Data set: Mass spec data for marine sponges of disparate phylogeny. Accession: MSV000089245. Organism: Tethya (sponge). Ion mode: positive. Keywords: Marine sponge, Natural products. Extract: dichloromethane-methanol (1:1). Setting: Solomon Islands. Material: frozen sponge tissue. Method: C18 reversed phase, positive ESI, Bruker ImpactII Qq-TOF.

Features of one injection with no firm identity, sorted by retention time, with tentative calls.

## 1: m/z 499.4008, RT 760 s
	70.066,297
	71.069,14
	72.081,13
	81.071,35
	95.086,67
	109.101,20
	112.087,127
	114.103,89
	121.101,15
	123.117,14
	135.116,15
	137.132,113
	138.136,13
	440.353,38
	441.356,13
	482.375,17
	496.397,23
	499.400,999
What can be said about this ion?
Ion C30H51N4O2+, likely [M+H]+ of C30H50N4O2; structure open.
Peak formulas, by exact mass: 499.400 = precursor; 482.375 = C30H48N3O2+ (loss of NH3); 440.353 = C29H46NO2+ (loss of CH5N3); 114.103 = C5H12N3+; 112.087 = C5H10N3+; 109.101 = C8H13+; 95.086 = C7H11+; 81.071 = C6H9+; 72.081 = C4H10N+; 70.066 = C4H8N+

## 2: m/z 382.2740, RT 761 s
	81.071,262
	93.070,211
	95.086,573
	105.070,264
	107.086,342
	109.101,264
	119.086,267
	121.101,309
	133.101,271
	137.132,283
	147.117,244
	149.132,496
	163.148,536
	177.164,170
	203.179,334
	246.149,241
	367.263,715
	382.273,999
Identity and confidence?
Tentative composition C25H36NO2+. Another ion of the same compound would help confirm this.
Peak formulas, by exact mass: 382.273 = precursor; 246.149 = C15H20NO2+; 203.179 = C15H23+; 177.164 = C13H21+; 163.148 = C12H19+; 149.132 = C11H17+; 147.117 = C11H15+; 133.101 = C10H13+; 119.086 = C9H11+; 109.101 = C8H13+; 107.086 = C8H11+; 105.070 = C8H9+; 95.086 = C7H11+; 93.070 = C7H9+; 81.071 = C6H9+

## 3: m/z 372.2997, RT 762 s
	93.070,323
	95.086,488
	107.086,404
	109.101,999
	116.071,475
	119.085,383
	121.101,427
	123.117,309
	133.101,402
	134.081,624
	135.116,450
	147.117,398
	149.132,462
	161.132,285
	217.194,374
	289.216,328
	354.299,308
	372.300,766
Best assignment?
Small ions: 161.132 C12H17+, 149.132 C11H17+, 147.117 C11H15+, 134.081 C5H12NO3+, 133.101 C10H13+, 119.085 C9H11+, 116.071 C5H10NO2+, 109.101 C8H13+, 107.086 C8H11+, 95.086 C7H11+, 93.070 C7H9+. No formula scored well. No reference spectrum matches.

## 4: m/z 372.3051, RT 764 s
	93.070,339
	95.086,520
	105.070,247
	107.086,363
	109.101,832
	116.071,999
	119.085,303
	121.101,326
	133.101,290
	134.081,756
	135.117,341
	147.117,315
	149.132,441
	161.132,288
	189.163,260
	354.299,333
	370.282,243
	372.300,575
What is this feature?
Small ions: 161.132 C12H17+, 149.132 C11H17+, 147.117 C11H15+, 134.081 C5H12NO3+, 133.101 C10H13+, 119.085 C9H11+, 116.071 C5H10NO2+, 109.101 C8H13+, 107.086 C8H11+, 105.070 C8H9+, 95.086 C7H11+, 93.070 C7H9+. No formula scored well. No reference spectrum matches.

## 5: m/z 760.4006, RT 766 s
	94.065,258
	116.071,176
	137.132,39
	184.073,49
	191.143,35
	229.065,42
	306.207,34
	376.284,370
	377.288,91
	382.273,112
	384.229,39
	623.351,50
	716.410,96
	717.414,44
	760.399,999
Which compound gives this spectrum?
Neutral losses: CO2 to 716.410. Small ions: 116.071 C5H10NO2+, 94.065 C6H8N+. No formula scored well. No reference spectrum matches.

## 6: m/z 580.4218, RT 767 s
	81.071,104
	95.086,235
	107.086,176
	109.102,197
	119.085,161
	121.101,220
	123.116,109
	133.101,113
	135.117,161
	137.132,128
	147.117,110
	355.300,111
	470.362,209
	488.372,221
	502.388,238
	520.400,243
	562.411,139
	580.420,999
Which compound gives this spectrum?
Ion C33H58NO7+, likely [M+H]+ of C33H57NO7; structure open.
Peak formulas, by exact mass: 580.420 = precursor; 562.411 = C33H56NO6+ (loss of H2O); 520.400 = C31H54NO5+ (loss of C2H4O2); 502.388 = C31H52NO4+ (loss of C2H6O3); 488.372 = C30H50NO4+ (loss of C3H8O3); 470.362 = C30H48NO3+; 355.300 = C25H39O+; 147.117 = C11H15+; 133.101 = C10H13+; 119.085 = C9H11+; 109.102 = C8H13+; 107.086 = C8H11+; 95.086 = C7H11+; 81.071 = C6H9+

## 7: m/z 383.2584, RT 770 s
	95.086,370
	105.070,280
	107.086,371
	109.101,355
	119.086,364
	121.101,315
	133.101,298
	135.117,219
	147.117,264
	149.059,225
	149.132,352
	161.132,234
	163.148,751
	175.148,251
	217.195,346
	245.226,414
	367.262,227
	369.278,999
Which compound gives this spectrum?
Tentative composition C25H35O3+.
Peak formulas, by exact mass: 245.226 = C18H29+; 217.195 = C16H25+; 175.148 = C13H19+; 163.148 = C12H19+; 161.132 = C12H17+; 149.132 = C11H17+; 149.059 = C9H9O2+; 147.117 = C11H15+; 133.101 = C10H13+; 119.086 = C9H11+; 109.101 = C8H13+; 107.086 = C8H11+; 105.070 = C8H9+; 95.086 = C7H11+

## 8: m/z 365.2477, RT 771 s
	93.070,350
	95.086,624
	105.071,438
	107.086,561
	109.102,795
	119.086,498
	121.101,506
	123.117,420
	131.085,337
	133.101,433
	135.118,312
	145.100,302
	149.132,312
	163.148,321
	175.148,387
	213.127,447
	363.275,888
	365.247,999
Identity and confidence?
Tentative composition C25H33O2+.
Peak formulas, by exact mass: 365.247 = precursor; 213.127 = C15H17O+; 175.148 = C13H19+; 163.148 = C12H19+; 149.132 = C11H17+; 145.100 = C11H13+; 133.101 = C10H13+; 131.085 = C10H11+; 119.086 = C9H11+; 109.102 = C8H13+; 107.086 = C8H11+; 105.071 = C8H9+; 95.086 = C7H11+; 93.070 = C7H9+
